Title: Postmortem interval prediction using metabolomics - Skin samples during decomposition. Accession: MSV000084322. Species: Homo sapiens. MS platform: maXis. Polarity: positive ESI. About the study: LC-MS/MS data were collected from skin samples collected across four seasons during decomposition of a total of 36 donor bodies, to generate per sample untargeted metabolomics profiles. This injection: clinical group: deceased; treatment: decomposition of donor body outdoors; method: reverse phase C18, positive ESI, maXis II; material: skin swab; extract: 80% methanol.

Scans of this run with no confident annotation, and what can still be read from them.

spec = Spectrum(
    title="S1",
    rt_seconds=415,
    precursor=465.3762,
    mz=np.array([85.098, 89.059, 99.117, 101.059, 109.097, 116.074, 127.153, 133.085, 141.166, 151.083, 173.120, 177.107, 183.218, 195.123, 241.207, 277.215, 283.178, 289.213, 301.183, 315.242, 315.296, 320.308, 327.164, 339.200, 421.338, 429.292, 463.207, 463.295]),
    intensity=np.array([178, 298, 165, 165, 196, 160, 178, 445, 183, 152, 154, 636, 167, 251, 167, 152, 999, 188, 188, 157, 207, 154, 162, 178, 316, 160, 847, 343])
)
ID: By mass alone: 99.117 C7H15+, 89.059 C4H9O2+. Possible markers: 89.059 (polyethylene glycol unit). No formula scored well. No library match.

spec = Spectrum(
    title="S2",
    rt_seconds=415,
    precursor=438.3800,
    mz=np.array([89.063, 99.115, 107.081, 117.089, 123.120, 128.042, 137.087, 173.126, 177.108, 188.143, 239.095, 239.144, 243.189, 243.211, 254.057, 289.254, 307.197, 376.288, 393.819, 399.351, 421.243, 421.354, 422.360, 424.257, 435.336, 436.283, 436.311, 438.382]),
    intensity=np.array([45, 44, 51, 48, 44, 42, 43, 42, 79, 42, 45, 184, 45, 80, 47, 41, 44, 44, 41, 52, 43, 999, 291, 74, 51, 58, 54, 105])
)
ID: C23H52NO6+; most likely C23H48O6 as [M+NH4]+. No structure assigned. A better scan would help confirm this.
Peak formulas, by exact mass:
- 99.115 C7H15+
- 188.143 C13H18N+
- 421.354 C23H49O6+
- 438.382 C23H52NO6+ (precursor)
Candidates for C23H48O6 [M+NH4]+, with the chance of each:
- 0.10 2-[2-[2-[2-(2-tridecoxyethoxy)ethoxy]ethoxy]ethoxy]ethanol, CCCCCCCCCCCCCOCCOCCOCCOCCOCCO
- 0.03 CC(C)CCCCCCCCCCOCCOCCOCCOCCOCCO
- 0.87 none of these

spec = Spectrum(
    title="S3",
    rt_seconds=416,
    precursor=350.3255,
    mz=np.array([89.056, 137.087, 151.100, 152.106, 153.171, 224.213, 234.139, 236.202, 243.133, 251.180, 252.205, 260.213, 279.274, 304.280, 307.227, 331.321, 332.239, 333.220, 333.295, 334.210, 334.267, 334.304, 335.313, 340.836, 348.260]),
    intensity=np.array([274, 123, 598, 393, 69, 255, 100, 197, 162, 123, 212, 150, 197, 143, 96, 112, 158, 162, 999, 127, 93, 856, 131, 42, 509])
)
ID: Ion formula probably C19H44NO4+. A better scan would help confirm this.

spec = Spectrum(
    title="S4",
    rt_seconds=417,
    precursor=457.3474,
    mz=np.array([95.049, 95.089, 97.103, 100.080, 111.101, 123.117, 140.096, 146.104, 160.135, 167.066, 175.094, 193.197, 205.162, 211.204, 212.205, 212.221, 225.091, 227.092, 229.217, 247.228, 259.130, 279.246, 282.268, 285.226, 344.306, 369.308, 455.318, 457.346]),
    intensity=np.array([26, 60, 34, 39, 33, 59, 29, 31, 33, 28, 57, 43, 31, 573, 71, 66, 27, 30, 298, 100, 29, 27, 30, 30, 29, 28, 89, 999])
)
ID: By mass alone: 160.135 C8H18NO2+, 123.117 C9H15+. No formula scored well. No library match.

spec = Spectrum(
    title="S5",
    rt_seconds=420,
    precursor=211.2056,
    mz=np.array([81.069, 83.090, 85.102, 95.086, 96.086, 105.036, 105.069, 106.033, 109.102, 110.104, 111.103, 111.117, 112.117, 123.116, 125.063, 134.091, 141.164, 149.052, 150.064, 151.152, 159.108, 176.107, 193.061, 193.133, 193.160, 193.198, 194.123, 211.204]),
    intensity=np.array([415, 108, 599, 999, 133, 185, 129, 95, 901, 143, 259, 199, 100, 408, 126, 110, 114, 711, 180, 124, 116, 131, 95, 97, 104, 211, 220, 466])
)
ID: Ion formula probably C14H27O+.
Peak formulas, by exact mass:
- 81.069 C6H9+
- 85.102 C6H13+
- 95.086 C7H11+
- 109.102 C8H13+
- 111.117 C8H15+
- 123.116 C9H15+
- 141.164 C10H21+
- 211.204 C14H27O+ (precursor)

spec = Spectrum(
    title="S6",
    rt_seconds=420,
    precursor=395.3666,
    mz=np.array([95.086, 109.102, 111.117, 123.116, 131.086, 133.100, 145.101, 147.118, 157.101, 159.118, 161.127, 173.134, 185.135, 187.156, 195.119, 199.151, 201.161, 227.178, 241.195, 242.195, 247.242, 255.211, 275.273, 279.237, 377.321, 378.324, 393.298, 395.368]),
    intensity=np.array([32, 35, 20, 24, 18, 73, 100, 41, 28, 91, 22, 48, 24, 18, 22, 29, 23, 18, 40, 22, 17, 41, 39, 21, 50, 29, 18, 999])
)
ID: Ion formula probably C29H47+. A better scan would help confirm this.
Peak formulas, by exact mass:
- 95.086 C7H11+
- 109.102 C8H13+
- 111.117 C8H15+
- 123.116 C9H15+
- 131.086 C10H11+
- 133.100 C10H13+
- 145.101 C11H13+
- 147.118 C11H15+
- 157.101 C12H13+
- 159.118 C12H15+
- 173.134 C13H17+
- 227.178 C17H23+
- 241.195 C18H25+
- 247.242 C18H31+
- 255.211 C19H27+
- 275.273 C20H35+
- 395.368 C29H47+ (precursor)
Candidates, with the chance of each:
- 0.15 Ikshusterol, CCC(CCC(C)C1CCC2C3C(O)C=C4CC(O)CCC4(C)C3CCC12C)C(C)C as [M+H-2H2O]+
- 0.04 Stigmast-4-ene-3,6-diol, CCC(CCC(C)C1CCC2C3CC(O)C4=CC(O)CCC4(C)C3CCC12C)C(C)C as [M+H-2H2O]+
- 0.03 CCC(CCC(C)C1CCC2C3C=CC4=CC=CCC4(C)C3CCC12C)C(C)C as [M+H]+
- 0.78 none of these

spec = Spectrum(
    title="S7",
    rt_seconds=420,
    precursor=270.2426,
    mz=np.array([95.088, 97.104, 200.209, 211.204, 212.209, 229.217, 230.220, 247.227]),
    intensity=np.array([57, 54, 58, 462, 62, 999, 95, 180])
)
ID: Ion formula probably C16H32NO2+. A better scan would help confirm this.
Peak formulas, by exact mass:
- 211.204 C14H27O+
- 229.217 C14H29O2+

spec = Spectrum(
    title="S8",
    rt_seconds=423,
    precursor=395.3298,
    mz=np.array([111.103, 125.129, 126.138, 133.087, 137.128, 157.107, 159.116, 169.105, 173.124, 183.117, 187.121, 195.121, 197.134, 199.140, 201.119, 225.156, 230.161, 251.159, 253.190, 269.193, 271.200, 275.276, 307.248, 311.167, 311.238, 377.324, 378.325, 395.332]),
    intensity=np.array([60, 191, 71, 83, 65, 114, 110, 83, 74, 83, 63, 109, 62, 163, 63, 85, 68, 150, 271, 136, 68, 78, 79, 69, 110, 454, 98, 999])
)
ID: Ion formula probably C28H43O+.

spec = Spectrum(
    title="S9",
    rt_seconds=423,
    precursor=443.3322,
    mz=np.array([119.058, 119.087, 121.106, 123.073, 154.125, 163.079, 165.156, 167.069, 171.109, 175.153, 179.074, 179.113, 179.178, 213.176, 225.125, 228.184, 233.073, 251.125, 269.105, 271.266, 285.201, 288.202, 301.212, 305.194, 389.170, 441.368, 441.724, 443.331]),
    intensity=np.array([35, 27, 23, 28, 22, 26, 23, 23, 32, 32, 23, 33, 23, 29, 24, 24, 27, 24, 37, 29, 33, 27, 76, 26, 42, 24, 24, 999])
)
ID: Ion formula probably C23H48NaO6+. This ion alone may not settle the call.

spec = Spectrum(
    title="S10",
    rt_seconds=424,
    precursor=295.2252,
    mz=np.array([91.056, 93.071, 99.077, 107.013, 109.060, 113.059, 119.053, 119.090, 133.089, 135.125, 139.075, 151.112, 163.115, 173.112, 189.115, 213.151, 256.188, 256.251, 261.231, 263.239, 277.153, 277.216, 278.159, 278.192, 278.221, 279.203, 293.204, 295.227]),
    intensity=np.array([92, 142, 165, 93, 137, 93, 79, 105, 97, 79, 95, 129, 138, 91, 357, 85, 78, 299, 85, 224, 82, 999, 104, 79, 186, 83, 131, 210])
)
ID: Ion formula C18H31O3+; adduct and structure open.

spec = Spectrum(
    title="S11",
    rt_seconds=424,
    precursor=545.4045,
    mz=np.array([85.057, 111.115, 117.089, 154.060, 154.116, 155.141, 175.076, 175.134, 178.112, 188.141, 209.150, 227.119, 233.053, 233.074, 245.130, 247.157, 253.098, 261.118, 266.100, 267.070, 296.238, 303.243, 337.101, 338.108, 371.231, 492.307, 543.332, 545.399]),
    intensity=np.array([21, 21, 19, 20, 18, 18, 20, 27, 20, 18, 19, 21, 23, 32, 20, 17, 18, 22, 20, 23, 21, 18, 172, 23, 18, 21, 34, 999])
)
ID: Ion formula probably C28H58NaO8+. This ion alone may not settle the call.

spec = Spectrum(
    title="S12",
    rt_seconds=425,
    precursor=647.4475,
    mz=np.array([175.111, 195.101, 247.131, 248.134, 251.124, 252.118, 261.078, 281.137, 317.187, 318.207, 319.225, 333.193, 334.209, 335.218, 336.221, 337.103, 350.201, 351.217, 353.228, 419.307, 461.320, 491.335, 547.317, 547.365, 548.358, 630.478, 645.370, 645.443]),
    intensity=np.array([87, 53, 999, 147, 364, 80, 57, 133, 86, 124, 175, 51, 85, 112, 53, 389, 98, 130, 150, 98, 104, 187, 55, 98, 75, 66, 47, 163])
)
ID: Ion formula probably C36H64NaO8+. This spectrum alone may not be enough to confirm it.
Peak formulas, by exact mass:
- 251.124 C12H20NaO4+
- 261.078 C14H13O5+
- 333.193 C16H29O7+
- 335.218 C18H32NaO4+
- 461.320 C26H46NaO5+
- 547.365 C30H52NaO7+

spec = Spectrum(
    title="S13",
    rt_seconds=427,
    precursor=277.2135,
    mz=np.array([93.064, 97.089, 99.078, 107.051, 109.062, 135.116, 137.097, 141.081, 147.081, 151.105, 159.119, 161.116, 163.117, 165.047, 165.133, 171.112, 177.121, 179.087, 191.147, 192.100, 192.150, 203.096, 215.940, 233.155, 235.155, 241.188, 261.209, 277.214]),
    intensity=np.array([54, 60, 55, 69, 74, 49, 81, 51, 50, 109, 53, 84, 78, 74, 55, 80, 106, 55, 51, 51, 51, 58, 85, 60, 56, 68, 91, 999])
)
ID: Ion formula probably C18H29O2+. A better scan would help confirm this.

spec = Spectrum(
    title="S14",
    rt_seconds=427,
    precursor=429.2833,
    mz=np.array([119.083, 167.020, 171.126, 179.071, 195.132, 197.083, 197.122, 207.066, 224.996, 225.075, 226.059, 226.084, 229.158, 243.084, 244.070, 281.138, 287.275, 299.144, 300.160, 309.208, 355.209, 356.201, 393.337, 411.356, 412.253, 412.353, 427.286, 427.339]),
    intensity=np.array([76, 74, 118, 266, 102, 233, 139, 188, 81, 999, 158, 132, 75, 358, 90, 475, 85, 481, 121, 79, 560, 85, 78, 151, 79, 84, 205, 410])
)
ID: C23H41O7+; most likely C23H40O7 as [M+H]+. No structure assigned. A better scan would help confirm this.
Peak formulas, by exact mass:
- 167.020 C4H7O7+
- 179.071 C10H11O3+
- 207.066 C11H11O4+
- 225.075 C11H13O5+
- 229.158 C16H21O+
- 243.084 C11H15O6+
- 287.275 C21H35+
- 309.208 C18H29O4+
- 355.209 C19H31O6+

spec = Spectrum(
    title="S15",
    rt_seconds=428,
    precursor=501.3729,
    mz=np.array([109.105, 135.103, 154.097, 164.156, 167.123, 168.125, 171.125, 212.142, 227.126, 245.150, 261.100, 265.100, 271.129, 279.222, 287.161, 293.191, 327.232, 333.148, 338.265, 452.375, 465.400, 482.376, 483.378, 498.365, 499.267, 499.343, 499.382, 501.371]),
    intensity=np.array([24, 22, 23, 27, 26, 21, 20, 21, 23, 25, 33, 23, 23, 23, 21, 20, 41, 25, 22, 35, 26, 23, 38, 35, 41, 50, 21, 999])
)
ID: Ion formula probably C26H54NaO7+. This ion alone may not settle the call.

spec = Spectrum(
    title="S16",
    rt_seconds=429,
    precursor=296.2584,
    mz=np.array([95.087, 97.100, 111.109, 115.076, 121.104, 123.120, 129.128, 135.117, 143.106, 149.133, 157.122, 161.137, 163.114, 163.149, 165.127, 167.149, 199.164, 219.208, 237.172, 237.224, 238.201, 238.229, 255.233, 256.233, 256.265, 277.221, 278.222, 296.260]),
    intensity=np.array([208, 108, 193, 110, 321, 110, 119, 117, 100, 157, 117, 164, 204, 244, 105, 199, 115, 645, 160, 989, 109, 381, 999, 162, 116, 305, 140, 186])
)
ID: Ion formula probably C18H34NO2+.
Peak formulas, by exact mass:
- 95.087 C7H11+
- 97.100 C7H13+
- 115.076 C6H11O2+
- 129.128 C8H17O+
- 135.117 C10H15+
- 143.106 C8H15O2+
- 149.133 C11H17+
- 157.122 C9H17O2+
- 163.149 C12H19+
- 165.127 C11H17O+
- 237.224 C16H29O+
- 255.233 C16H31O2+
- 296.260 C18H34NO2+ (precursor)

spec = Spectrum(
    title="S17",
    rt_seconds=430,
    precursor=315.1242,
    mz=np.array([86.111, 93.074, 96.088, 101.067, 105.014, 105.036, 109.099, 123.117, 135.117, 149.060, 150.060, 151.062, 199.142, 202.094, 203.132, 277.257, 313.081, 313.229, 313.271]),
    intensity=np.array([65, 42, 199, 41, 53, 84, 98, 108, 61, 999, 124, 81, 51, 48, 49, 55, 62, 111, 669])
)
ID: Ion formula probably C18H19O5+. A better scan would help confirm this.

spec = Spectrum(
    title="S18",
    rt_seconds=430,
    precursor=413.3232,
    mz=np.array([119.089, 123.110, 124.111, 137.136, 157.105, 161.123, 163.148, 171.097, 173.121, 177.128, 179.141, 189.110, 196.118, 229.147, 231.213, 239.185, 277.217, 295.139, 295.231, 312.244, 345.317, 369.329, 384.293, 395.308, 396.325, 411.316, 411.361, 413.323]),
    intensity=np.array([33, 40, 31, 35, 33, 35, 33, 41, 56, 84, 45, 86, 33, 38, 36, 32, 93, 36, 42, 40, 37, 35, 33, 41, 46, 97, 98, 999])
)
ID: Ion formula probably C24H45O5+. A better scan would help confirm this.

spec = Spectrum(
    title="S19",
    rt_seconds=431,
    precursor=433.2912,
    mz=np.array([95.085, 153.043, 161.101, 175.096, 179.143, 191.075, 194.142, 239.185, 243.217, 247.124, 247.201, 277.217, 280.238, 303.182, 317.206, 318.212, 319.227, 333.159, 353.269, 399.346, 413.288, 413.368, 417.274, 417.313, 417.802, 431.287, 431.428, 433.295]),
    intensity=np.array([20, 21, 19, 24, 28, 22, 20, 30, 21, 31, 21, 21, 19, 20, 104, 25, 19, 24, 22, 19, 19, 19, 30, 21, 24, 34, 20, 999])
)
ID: Ion formula probably C24H42NaO5+. This ion alone may not settle the call.
